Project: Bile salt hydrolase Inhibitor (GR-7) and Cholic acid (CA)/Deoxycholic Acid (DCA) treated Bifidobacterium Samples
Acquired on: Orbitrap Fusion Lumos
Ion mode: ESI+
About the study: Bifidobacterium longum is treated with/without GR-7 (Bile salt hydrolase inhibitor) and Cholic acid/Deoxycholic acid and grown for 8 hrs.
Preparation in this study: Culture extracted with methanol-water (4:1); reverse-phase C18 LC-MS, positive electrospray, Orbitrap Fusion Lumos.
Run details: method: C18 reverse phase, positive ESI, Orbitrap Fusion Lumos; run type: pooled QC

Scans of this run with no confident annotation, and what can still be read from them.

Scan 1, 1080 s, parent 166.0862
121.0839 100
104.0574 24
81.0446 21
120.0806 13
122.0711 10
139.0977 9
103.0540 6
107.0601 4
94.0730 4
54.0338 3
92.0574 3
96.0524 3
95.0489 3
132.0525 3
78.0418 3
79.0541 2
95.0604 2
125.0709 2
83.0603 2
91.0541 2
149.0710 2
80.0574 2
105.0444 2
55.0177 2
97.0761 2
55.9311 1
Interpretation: Ion formula C9H12NO2+; adduct and structure open. Some main peaks are unassigned, so the spectrum may be mixed.

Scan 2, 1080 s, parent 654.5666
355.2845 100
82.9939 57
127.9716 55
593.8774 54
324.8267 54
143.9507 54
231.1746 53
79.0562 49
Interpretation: Ion formula probably C39H76NO6+.

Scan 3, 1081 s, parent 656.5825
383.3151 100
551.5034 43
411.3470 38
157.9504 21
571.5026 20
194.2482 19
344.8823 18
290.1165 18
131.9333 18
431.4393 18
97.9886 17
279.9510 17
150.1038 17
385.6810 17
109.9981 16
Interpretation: C39H78NO6+; most likely C39H74O6 as [M+NH4]+. No structure assigned.
